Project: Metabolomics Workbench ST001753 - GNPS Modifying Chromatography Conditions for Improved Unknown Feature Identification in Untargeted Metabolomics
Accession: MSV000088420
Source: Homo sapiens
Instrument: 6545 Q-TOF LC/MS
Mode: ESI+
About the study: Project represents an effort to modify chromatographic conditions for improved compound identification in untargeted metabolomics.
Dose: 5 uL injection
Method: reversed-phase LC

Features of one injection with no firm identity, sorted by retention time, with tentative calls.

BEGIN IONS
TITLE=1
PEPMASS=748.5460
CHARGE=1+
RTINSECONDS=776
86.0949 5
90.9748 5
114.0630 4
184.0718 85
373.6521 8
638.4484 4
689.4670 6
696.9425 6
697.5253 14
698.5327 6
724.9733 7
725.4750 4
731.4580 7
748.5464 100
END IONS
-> Formula candidates: C40H79NO9P+ (49% of fragment height); C47H74NO6+ (49% of fragment height). The first would be C40H78NO9P as [M+H]+. Assuming C40H79NO9P+: fragment formulas: 698.5327 C36H77NO9P+, 184.0718 C5H15NO4P+.

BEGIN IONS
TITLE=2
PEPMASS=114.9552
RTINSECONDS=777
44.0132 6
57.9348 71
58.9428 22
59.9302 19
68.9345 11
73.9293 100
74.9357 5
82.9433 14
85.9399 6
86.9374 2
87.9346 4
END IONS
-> Reads as inorganic or metal-containing ion. Estimated probability 0.80.

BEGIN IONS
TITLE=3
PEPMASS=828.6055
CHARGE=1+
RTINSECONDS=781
86.0967 4
184.0727 64 C5H15NO4P+
185.0770 5
388.1844 4
500.3140 3
545.3841 4
669.3707 11
672.4182 5 C35H63NO9P+
683.4478 49 C37H66NO8P+•
684.4518 9
728.4487 4
810.5963 100 C46H85NO8P+ (H2O lost)
811.5974 23
828.6017 13 C46H87NO9P+ precursor
END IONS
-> Tentatively the lipid PC 38:3;O (C46H86NO9P, [M+H]+). Estimated probability 0.68.

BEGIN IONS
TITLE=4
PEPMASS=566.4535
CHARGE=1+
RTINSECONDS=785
86.0951 8
104.1071 75 C5H14NO+
121.1014 5 C9H13+
133.1009 12 C10H13+
137.1303 6
166.0491 10
226.9501 16
264.2687 7 C18H34N+
283.2810 11
433.8090 7
466.7606 14
478.3326 6
485.6944 5
566.4527 100 C30H65NO6P+ precursor
END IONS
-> Tentatively the lipid LPC O-22:0 (C30H64NO6P, [M+H]+). Estimated probability 0.58.

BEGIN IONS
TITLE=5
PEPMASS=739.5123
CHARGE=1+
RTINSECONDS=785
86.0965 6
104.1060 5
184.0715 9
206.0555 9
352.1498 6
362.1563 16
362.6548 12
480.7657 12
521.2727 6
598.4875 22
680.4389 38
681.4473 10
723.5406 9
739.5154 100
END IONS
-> Mass differences fit C3H9N to 680.4389. By mass alone: 104.1060 C5H14NO+, 86.0965 C5H12N+.

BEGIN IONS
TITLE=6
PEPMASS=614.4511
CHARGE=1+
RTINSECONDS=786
57.0351 4
86.0964 11 C5H12N+
104.1068 39 C5H14NO+
105.1098 8
307.0226 3
333.1468 3
362.8252 2
369.2423 2 C17H38O6P+
441.2979 3
555.3763 42 C29H57NaO6P+ (C3H9N lost)
555.6069 2
556.3759 2 C28H56NNaO6P+ (C4H10 lost)
583.2241 2
614.4539 100 C32H66NNaO6P+ precursor
END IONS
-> Tentatively the lipid LPC O-24:1 (C32H66NO6P, [M+Na]+). Estimated probability 0.57.

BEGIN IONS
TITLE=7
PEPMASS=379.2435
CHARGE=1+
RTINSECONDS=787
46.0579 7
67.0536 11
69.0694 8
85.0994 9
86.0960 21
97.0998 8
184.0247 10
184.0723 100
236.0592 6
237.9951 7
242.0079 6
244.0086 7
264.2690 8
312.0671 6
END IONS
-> By mass alone: 86.0960 C5H12N+, 69.0694 C5H9+.

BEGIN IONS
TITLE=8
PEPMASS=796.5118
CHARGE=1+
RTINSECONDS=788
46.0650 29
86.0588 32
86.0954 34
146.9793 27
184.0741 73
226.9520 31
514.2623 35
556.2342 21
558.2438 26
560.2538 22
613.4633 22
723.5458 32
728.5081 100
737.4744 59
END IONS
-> By mass alone: 86.0954 C5H12N+, 86.0588 C4H8NO+, 46.0650 C2H8N+.

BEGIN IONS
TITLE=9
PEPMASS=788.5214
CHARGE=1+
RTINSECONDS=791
146.9791 9
184.0727 26 C5H15NO4P+
199.9854 6 C7H5O5P+•
519.2632 6
647.5042 28 C43H67O4+
648.5023 10
683.4437 7 C41H64O6P+
711.5385 34
712.5450 10
729.4426 13 C42H66O8P+ (C3H9N lost)
756.5482 14
770.6026 14
776.5186 11
788.5184 100 C45H75NO8P+ precursor
END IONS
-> Best ion formula, uncertain: C45H75NO8P+. Estimated probability 0.84.

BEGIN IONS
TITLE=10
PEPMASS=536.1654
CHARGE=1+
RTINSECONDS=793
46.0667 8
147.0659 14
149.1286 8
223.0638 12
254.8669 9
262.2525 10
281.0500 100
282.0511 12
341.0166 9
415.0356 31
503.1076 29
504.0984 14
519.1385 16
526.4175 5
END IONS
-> Reads as siloxane background ion. Estimated probability 0.95.

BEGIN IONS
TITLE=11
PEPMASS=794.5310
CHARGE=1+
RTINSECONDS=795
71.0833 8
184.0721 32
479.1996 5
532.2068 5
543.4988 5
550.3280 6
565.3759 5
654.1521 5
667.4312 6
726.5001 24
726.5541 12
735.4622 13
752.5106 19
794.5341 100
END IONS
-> Not annotated.

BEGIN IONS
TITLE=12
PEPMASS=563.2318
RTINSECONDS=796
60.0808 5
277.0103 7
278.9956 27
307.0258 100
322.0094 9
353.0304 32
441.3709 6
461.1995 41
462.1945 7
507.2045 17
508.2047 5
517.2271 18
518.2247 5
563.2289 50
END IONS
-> Mass differences fit CH2O2 to 517.2271. By mass alone: 60.0808 C3H10N+.

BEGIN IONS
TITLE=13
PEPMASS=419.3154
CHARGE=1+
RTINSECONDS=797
43.0543 4 C3H7+
57.0705 39 C4H9+
69.0702 5 C5H9+
71.0860 100 C5H11+
85.1012 39 C6H13+
86.1008 9
137.0821 7
149.0227 61 C8H5O3+
184.0706 12
217.0136 4
278.8076 3
283.8561 3
310.7971 4
325.8544 5
END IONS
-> C26H43O4+; most likely C26H42O4 as [M+H]+. No structure assigned. Class: Benzene and substituted derivatives. Estimated probability 0.94.
Ranked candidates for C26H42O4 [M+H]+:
- Diisononyl phthalate, CC(C)CCCCCCOC(=O)c1ccccc1C(=O)OCCCCCCC(C)C, p=30%
- Bis(3,5,5-trimethylhexyl) phthalate, CC(CCOC(=O)c1ccccc1C(=O)OCCC(C)CC(C)(C)C)CC(C)(C)C, p=5%
- bis(2,4-dimethylheptyl) benzene-1,2-dicarboxylate, CCCC(C)CC(C)COC(=O)c1ccccc1C(=O)OCC(C)CC(C)CCC, p=3%
- something else, p=62%

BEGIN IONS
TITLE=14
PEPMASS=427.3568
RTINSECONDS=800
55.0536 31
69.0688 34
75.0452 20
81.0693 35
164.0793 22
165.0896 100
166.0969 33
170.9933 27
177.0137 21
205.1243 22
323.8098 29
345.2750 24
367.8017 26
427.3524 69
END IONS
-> By mass alone: 81.0693 C6H9+, 69.0688 C5H9+, 55.0536 C4H7+.

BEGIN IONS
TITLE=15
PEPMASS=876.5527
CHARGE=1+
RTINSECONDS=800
86.0953 4 C5H12N+
599.5009 5
693.4903 10 C47H65O4+
735.8385 6
778.5427 10
780.5371 4
802.5350 5
803.5261 4
808.5711 5
817.4706 12 C47H71NaO8P+ (C3H9N lost)
817.5363 5
818.4808 6 C47H72NaO8P+•
818.5146 6
876.5497 100 C50H80NNaO8P+ precursor
END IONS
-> Best ion formula, uncertain: C50H80NNaO8P+. Estimated probability 0.53.

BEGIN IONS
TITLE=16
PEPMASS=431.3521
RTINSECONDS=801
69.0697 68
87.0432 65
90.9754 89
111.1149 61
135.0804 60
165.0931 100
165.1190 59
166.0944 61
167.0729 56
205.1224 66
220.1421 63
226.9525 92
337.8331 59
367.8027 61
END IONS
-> By mass alone: 87.0432 C4H7O2+, 69.0697 C5H9+.

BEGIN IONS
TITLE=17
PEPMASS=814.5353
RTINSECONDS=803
71.0736 2
86.0964 7 C5H12N+
184.0723 4
631.4662 10
722.5364 2
725.5709 2
755.4626 20 C42H69NaO8P+ (C3H9N lost)
756.4653 3
778.5317 6
782.5630 2
796.6065 2
802.5328 7
803.5346 2
814.5331 100 C45H78NNaO8P+ precursor
END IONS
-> C45H78NNaO8P+; most likely C45H78NO8P as [M+Na]+. No structure assigned. Estimated probability 0.75.

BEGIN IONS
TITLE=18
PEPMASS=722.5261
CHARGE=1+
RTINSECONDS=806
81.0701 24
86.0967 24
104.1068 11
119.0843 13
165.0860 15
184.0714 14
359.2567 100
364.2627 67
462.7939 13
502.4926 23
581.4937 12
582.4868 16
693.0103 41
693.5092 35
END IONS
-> By mass alone: 104.1068 C5H14NO+, 86.0967 C5H12N+, 81.0701 C6H9+.

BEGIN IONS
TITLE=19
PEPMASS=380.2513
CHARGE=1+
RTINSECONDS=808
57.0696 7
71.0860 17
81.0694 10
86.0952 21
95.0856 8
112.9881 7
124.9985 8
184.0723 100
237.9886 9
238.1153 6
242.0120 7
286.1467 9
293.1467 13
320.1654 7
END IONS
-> By mass alone: 95.0856 C7H11+, 86.0952 C5H12N+, 81.0694 C6H9+, 71.0860 C5H11+, 57.0696 C4H9+.

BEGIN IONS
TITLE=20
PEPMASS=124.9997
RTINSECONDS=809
45.0340 100 C2H5O+ (HPO3 lost)
53.9473 25
59.0586 4
65.9400 35
80.9727 34 H2O3P+ (C2H4O lost)
98.9834 72 H4O4P+ (C2H2 lost)
110.0829 14
END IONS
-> C2H6O4P+; most likely C2H5O4P as [M+H]+. No structure assigned. Estimated probability 0.71.
Ranked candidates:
- O=P1(O)OCCO1 as [M+H]+, p=21%
- 2-Hydroxyethyl phosphate, O=P(O)(O)OCCO as [M+H-H2O]+, p=8%
- something else, p=71%

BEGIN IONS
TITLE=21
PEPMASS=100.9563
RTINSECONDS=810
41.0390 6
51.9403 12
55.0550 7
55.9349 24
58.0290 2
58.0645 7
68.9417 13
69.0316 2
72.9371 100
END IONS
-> Reads as inorganic or metal-containing ion. Estimated probability 0.80.

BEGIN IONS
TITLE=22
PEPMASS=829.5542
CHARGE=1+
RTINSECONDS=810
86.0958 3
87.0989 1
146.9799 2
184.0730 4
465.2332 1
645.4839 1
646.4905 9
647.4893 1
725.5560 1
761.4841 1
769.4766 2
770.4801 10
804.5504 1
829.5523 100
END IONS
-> Mass differences fit C3H9N to 770.4801. By mass alone: 86.0958 C5H12N+.

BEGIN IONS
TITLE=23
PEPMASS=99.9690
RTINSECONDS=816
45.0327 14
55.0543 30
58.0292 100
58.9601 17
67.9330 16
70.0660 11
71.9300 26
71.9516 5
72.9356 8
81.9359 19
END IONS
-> Unknown.

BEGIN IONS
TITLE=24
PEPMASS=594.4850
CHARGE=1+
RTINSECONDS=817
57.0698 5 C4H9+
104.1065 65 C5H14NO+
131.0711 4 C6H11O3+
155.0119 2
184.0705 2
307.0196 2
563.2311 6
594.4849 100 C32H69NO6P+ precursor
END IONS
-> Tentatively the lipid LPC O-24:0 (C32H68NO6P, [M+H]+). Estimated probability 0.65.

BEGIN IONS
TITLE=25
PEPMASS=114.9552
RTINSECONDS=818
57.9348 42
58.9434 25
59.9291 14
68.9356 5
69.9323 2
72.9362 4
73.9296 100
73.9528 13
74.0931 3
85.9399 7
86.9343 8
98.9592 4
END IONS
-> Reads as inorganic or metal-containing ion. Estimated probability 0.80.

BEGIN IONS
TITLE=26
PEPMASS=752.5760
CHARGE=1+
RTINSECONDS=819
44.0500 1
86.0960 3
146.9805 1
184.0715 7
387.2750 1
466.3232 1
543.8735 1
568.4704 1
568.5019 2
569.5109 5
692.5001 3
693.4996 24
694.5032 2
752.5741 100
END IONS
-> Mass differences fit C3H9N to 693.4996. By mass alone: 86.0960 C5H12N+.

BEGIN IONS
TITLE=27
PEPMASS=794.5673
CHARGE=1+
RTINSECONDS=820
104.1036 4
132.1372 6 C7H18NO+
184.0721 100 C5H15NO4P+
238.0748 3
306.8944 3
457.1998 3
478.3278 6 C24H49NO6P+
521.7795 4
552.2740 4
554.2419 3
683.3736 3
727.5757 9
777.0293 3
794.5656 75 C45H81NO8P+ precursor
END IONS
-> C45H81NO8P+; most likely C45H80NO8P as [M+H]+. No structure assigned. Class: Glycerophospholipids. Estimated probability 0.95.

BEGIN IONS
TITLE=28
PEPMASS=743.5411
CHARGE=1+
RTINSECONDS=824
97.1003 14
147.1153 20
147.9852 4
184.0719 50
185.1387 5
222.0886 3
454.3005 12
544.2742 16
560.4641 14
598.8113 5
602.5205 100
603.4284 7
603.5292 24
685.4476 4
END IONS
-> Mass differences fit C2H8NO4P to 602.5205. By mass alone: 97.1003 C7H13+.

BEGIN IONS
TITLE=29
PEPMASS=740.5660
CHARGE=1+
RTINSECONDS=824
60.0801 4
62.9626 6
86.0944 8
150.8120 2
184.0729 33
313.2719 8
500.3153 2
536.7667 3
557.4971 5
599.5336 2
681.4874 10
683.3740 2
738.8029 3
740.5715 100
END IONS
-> Mass differences fit C3H9N to 681.4874. By mass alone: 60.0801 C3H10N+. Formula candidates: C40H79NNaO9+ (62% of fragment height).
